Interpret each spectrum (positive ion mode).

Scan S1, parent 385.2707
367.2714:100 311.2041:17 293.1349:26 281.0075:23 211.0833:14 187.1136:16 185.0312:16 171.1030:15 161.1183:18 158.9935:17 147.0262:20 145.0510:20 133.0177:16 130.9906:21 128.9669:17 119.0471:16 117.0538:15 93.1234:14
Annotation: The ion is C25H37O3+. This scan alone may not settle the call. Some main peaks are unassigned, so the spectrum may be mixed. Retention 38.2 min.

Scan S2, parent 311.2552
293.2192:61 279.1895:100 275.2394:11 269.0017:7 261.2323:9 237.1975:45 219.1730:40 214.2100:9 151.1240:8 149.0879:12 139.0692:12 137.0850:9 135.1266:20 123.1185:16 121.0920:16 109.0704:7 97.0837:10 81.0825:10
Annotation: The ion is C19H35O3+. This scan alone may not settle the call. Some main peaks are unassigned, so the spectrum may be mixed. Retention 39.0 min.

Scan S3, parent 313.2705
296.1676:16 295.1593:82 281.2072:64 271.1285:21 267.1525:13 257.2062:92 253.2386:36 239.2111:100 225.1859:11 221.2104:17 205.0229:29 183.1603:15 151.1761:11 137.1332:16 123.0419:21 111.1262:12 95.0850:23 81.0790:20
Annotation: The ion is C19H37O3+. This scan alone may not settle the call. Some main peaks are unassigned, so the spectrum may be mixed. Retention 38.4 min.

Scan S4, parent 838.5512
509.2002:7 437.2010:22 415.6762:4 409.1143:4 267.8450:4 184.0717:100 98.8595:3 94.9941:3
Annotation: Likely formula C46H81NO10P ([M]+, ion C46H81NO10P+). Class: Glycerophospholipids. Retention 38.7 min.
Peak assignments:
m/z 184.0717 C5H15NO4P+

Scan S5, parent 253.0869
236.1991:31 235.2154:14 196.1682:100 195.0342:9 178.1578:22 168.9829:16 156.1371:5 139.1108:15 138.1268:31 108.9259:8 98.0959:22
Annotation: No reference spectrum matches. No formula scored well. By mass alone: 139.1108 C9H15O+. Retention 37.3 min.

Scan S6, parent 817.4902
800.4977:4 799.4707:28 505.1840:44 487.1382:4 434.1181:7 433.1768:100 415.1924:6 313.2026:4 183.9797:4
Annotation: Best ion formula, uncertain: C44H75NaO10P+. This scan alone may not settle the call. Retention 38.4 min.

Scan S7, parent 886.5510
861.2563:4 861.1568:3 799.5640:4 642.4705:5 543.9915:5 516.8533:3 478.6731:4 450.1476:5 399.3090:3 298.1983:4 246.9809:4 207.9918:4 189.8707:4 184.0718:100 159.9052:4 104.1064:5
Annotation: Best ion formula, uncertain: C50H81NO10P+. Retention 37.3 min.
Peak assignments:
m/z 104.1064 C5H14NO+
m/z 184.0718 C5H15NO4P+
m/z 450.1476 C18H29NO10P+
m/z 642.4705 C39H64NO6+

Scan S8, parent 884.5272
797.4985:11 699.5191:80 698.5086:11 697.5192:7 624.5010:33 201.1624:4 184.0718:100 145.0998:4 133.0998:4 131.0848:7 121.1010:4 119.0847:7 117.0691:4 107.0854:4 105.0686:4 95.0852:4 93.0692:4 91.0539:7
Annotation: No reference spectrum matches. No formula scored well. By mass alone: 131.0848 C10H11+, 119.0847 C9H11+, 91.0539 C7H7+. Retention 37.6 min.

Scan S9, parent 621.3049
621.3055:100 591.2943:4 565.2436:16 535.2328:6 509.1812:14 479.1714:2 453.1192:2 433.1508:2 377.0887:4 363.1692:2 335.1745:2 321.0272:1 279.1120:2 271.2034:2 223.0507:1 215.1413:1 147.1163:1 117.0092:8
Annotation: Best ion formula, uncertain: C33H51O7P2+. This spectrum alone may not be enough to confirm it. Retention 37.9 min.
Peak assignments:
m/z 147.1163 C11H15+
m/z 215.1413 C15H19O+
m/z 223.0507 C11H12O3P+
m/z 271.2034 C19H27O+
m/z 279.1120 C15H20O3P+
m/z 321.0272 C11H15O7P2+
m/z 335.1745 C19H28O3P+
m/z 363.1692 C20H28O4P+
m/z 377.0887 C15H23O7P2+
m/z 433.1508 C19H31O7P2+
m/z 453.1192 C21H27O7P2+
m/z 479.1714 C24H33O6P2+
m/z 509.1812 C25H35O7P2+
m/z 535.2328 C28H41O6P2+ loss of C5H10O
m/z 565.2436 C29H43O7P2+ loss of C4H8
m/z 591.2943 C32H49O6P2+ loss of CH2O
m/z 621.3055 C33H51O7P2+ (precursor)

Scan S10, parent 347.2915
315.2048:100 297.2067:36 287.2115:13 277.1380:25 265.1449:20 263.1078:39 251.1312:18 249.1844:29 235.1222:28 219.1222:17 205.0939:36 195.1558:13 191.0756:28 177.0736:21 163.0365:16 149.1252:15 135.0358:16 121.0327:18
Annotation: The ion is C23H39O2+. This scan alone may not settle the call. Some main peaks are unassigned, so the spectrum may be mixed. Retention 37.8 min.

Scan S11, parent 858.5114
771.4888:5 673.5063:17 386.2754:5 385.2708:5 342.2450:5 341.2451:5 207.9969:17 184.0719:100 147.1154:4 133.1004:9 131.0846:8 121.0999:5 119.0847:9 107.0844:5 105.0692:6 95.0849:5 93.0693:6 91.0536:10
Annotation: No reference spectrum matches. No formula scored well. By mass alone: 133.1004 C10H13+, 131.0846 C10H11+, 121.0999 C9H13+, 119.0847 C9H11+, 105.0692 C8H9+, 93.0693 C7H9+, 91.0536 C7H7+. Retention 37.4 min.

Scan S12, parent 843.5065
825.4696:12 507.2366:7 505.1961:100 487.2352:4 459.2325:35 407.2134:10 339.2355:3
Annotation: Best ion formula, uncertain: C46H77NaO10P+. Retention 38.7 min.
Peak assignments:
m/z 407.2134 C17H37NaO7P+
m/z 505.1961 C26H34O8P+

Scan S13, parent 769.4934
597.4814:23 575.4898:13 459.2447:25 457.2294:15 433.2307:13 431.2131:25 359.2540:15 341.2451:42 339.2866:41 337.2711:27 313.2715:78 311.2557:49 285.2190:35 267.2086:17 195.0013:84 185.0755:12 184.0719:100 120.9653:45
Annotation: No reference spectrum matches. No formula scored well. Retention 38.5 min.

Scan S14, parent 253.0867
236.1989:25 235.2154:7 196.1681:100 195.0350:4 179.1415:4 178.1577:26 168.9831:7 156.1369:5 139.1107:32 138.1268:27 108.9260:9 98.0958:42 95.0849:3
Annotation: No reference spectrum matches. No formula scored well. By mass alone: 139.1107 C9H15O+, 98.0958 C6H12N+. Retention 38.8 min.

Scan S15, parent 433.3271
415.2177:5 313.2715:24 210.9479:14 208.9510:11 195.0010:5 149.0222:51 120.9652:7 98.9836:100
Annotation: Best ion formula, uncertain: C27H45O4+. Some main peaks are unassigned, so the spectrum may be mixed. Retention 39.0 min.

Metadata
Source: Mus musculus
Material: lung
Strain: C57BL/6J
Method: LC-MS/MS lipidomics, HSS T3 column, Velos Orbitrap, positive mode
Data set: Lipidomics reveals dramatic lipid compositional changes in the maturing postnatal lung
Tags: lipidomics, metabolomics, lung, development, proteomics
